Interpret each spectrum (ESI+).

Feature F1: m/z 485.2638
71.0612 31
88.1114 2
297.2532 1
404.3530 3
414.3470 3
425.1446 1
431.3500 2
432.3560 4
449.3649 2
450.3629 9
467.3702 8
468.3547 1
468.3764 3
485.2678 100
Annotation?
Low-mass fragments fit 88.1114 C5H14N+, 71.0612 C3H7N2+. Retention 0.8 min.

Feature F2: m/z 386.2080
83.0498 6 C5H7O+
133.0647 3
175.0136 4
227.0459 3
257.0571 10 C11H14O5P+ loss of C8H19N
313.1197 84 C15H22O5P+ loss of C4H11N
369.1835 100 C19H30O5P+ loss of NH3
386.2086 27 C19H33NO5P+ (precursor)
What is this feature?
Best ion formula, uncertain: C19H33NO5P+. (p = 0.57). Retention 0.8 min.

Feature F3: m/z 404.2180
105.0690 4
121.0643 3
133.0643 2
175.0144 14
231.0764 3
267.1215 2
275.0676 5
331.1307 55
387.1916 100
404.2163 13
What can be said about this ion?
Mass differences fit NH3 to 387.1916. Ranked ion formulas (unconfirmed): C21H30N3O5+, score 0.84. Under C21H30N3O5+: peaks explained: 387.1916 C21H27N2O5+, 331.1307 C17H19N2O5+, 275.0676 C13H11N2O5+, 105.0690 C8H9+. Retention 0.8 min.

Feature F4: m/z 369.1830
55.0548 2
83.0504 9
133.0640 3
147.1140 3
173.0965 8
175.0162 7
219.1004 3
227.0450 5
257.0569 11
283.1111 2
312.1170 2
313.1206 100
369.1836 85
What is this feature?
Mass differences fit C4H8 to 313.1206. Ranked ion formulas (unconfirmed): C19H30O5P+, score 0.52. Top candidate: [M+H]+ of C19H29O5P. Under C19H30O5P+: peaks explained: 313.1206 C15H22O5P+, 257.0569 C11H14O5P+, 227.0450 C10H12O4P+, 175.0162 C6H8O4P+, 173.0965 C12H13O+. Retention 0.9 min.

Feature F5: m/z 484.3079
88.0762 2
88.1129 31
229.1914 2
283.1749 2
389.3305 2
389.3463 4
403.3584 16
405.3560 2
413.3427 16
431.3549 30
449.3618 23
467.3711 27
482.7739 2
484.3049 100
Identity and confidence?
Low-mass fragments fit 88.1129 C5H14N+, 88.0762 C4H10NO+. Retention 0.9 min.

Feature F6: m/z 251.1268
79.0558 2
105.0697 14 C8H9+ loss of C6H10O4
133.0645 100 C9H9O+ loss of C5H10O3
149.0212 12
177.0521 3
209.1129 2
251.1283 29 C14H19O4+ (precursor)
Best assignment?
Likely formula C14H18O4 ([M+H]+, ion C14H19O4+). (p = 0.81). Retention 0.9 min.

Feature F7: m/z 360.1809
105.0337 18 C7H5O+
163.0753 100 C10H11O2+ loss of C10H15NO3
343.1550 24 C20H23O5+ loss of NH3
360.1805 9 C20H26NO5+ (precursor)
Annotation?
Tentatively Di(propylene glycol) dibenzoate, CC(COCC(C)OC(=O)c1ccccc1)OC(=O)c1ccccc1 or a related isomer (C20H22O5, [M+NH4]+). (p = 0.58). Retention 0.9 min.
Candidates for C20H22O5 [M+NH4]+, with the chance of each: Di(propylene glycol) dibenzoate, CC(COCC(C)OC(=O)c1ccccc1)OC(=O)c1ccccc1, p=0.40; 3-(3-benzoyloxypropoxy)propyl benzoate, O=C(OCCCOCCCOC(=O)c1ccccc1)c1ccccc1, p=0.08; 2-(2-benzoyloxypropoxy)propyl benzoate, CC(COC(=O)c1ccccc1)OCC(C)OC(=O)c1ccccc1, p=0.04; 2-(1-benzoyloxypropan-2-yloxy)propyl benzoate, CC(COC(=O)c1ccccc1)OC(C)COC(=O)c1ccccc1, p=0.03; none of these, p=0.45

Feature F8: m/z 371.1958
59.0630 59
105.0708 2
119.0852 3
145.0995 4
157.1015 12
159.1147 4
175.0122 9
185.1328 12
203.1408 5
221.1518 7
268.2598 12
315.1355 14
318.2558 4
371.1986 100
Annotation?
Low-mass fragments fit 157.1015 C12H13+, 119.0852 C9H11+. Retention 1.0 min.

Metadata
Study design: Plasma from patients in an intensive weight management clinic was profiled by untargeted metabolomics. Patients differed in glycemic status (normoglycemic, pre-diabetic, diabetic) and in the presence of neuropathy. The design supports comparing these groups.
Sample metadata: method: reversed-phase LC-MS QTOF positive mode; run type: pooled QC
Project: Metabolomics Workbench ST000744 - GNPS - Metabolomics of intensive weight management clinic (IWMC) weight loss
